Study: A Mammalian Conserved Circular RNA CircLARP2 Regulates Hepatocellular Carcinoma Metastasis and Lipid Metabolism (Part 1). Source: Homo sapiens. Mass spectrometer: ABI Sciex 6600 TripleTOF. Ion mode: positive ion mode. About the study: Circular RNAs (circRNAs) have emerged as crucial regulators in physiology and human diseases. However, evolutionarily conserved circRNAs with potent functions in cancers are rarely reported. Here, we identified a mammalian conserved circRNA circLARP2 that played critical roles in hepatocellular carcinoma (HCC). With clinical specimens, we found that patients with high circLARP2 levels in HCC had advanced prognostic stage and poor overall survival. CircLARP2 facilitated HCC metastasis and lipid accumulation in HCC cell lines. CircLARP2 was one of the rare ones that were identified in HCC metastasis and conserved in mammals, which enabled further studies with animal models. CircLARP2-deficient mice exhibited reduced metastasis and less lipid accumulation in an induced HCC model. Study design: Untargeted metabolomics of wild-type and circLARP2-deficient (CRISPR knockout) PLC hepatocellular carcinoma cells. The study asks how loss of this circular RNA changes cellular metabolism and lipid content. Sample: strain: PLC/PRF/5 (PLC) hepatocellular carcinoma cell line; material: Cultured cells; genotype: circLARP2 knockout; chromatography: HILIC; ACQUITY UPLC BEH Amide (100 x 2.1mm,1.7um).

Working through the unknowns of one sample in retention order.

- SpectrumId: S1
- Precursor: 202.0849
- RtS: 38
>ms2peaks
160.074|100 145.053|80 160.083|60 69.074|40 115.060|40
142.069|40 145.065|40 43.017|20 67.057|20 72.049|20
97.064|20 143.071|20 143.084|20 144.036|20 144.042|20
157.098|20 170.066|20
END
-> Mass differences fit C2H2O to 160.074. Best ion formula, uncertain: C12H12NO2+. This scan alone may not settle the call. Some main peaks are unassigned, so the spectrum may be mixed.

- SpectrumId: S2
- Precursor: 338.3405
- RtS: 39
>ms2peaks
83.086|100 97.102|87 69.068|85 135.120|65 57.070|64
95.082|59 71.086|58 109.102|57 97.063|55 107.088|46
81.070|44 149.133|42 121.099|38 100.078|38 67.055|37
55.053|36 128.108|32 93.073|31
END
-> Probably FA 22:1 amide, C22H43NO, as [M+H]+.

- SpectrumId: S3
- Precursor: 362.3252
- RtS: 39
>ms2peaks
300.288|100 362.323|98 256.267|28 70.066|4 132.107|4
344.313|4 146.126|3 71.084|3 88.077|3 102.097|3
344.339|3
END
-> Likely formula C20H43NO4 ([M+H]+, ion C20H44NO4+). Likely class: Organonitrogen compounds. This scan alone may not settle the call.
Candidates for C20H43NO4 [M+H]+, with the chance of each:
CCCCCCCCCCCCN(CCOCCO)CCOCCO: 0.32
not listed: 0.68

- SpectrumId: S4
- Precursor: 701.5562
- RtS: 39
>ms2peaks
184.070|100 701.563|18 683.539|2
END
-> Ion formula C39H78N2O6P+; adduct and structure open. This scan alone may not settle the call.

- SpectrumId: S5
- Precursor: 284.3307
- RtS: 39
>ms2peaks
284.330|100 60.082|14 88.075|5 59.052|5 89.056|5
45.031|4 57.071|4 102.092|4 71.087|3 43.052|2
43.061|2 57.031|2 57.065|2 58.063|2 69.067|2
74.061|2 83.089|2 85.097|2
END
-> Assigned ions: 71.087 C5H11+, 60.082 C3H10N+, 57.071 C4H9+. Best ion formula, uncertain: C19H42N+.

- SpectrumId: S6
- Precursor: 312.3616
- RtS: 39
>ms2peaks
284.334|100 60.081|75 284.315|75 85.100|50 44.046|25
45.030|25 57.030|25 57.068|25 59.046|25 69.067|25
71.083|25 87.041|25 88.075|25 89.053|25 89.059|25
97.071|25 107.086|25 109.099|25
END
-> By mass alone: 85.100 C6H13+, 60.081 C3H10N+, 57.068 C4H9+.

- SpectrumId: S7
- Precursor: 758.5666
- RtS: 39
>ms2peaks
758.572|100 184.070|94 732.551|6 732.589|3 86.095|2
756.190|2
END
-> Best ion formula, uncertain: C42H81NO8P+.

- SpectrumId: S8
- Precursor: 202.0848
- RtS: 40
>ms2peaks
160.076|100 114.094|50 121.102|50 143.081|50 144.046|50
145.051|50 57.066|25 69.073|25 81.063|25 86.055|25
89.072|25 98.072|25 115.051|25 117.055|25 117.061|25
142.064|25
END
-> Mass differences fit C2H2O to 160.076, C2H4O2 to 142.064. Ion formula C12H12NO2+; adduct and structure open. This scan alone may not settle the call. Some main peaks are unassigned, so the spectrum may be mixed.
